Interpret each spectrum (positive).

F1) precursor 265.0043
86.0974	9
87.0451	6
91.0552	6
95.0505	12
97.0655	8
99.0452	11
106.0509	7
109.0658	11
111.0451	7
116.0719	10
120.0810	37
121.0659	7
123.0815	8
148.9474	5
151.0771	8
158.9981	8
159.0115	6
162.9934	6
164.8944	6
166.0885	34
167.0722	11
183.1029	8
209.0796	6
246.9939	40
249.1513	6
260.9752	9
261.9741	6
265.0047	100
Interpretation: Losses from the precursor: H2O to 246.9939. No formula scored well. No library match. Retention 0.8 min.

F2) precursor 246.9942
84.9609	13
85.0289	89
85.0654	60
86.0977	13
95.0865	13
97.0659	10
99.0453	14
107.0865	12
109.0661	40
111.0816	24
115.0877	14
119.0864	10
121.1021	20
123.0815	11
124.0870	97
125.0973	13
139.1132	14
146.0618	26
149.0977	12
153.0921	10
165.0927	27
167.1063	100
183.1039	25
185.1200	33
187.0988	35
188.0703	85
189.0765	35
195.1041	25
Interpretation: No formula scored well. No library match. Retention 1.2 min.

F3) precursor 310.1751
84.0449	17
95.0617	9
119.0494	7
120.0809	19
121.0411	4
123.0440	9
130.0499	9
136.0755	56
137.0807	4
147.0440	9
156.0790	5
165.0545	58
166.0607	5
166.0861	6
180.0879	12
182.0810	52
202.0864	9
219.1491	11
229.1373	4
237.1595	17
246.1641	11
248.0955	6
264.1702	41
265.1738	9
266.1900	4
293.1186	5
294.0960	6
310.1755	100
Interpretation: Losses from the precursor: CH2O2 to 264.1702. C15H24N3O4+; most likely C15H23N3O4 as [M+H]+. No structure assigned. Retention 0.6 min.
Ranked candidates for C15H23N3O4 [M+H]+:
  H-Lys-Tyr-OH, NCCCCC(N)C(=O)NC(Cc1ccc(O)cc1)C(=O)O 0.14
  tyrosyllysine, NCCCCC(NC(=O)C(N)Cc1ccc(O)cc1)C(=O)O 0.03
  something else 0.83

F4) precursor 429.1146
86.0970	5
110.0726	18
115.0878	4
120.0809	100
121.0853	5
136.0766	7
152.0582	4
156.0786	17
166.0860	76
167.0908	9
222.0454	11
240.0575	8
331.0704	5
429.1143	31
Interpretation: Small ions: 120.0809 C8H10N+. Commonly read as 120.0809 (phenylalanine immonium), though other structures fit. No formula scored well. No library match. Retention 0.6 min.

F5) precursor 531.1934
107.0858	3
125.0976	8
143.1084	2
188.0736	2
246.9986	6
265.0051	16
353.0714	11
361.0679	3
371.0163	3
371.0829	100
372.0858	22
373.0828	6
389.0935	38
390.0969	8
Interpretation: No formula scored well. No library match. Retention 1.1 min.

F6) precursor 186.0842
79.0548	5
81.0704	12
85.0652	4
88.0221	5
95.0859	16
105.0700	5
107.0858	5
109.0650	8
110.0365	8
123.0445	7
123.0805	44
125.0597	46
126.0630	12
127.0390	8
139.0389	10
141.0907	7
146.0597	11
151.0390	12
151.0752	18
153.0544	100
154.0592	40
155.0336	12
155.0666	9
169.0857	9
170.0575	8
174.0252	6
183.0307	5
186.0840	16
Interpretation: Likely 3,4,5-Trimethoxyphenol, COc1cc(O)cc(OC)c1OC or a close isomer (C9H12O4, [M+H]+). Class: Phenols. What was isolated is the M+1 isotope of that ion. Retention 1.6 min.

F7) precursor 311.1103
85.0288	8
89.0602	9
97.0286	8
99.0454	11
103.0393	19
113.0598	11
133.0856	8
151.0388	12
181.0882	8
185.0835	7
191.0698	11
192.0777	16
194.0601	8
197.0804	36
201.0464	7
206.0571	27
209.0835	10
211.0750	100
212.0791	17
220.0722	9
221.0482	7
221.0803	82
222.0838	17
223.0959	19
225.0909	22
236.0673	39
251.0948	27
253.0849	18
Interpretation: Best ion formula, uncertain: C15H19O7+. Retention 1.9 min.

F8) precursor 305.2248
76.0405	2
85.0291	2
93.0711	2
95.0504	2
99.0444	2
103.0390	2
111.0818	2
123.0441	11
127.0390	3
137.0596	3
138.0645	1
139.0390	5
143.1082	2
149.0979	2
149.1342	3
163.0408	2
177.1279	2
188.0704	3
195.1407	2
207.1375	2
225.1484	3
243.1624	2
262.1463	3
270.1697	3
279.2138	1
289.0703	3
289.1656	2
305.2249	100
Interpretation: Small ions: 103.0390 C4H7O3+, 99.0444 C5H7O2+, 85.0291 C4H5O2+. No formula scored well. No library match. Retention 1.7 min.

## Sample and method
Listed for the study as a whole: Homo sapiens, environmental samples
Acquired on: Orbitrap (Q-Exactive)
Preparation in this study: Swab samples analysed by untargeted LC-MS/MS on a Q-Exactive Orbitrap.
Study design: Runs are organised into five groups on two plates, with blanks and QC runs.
This injection: material: swab
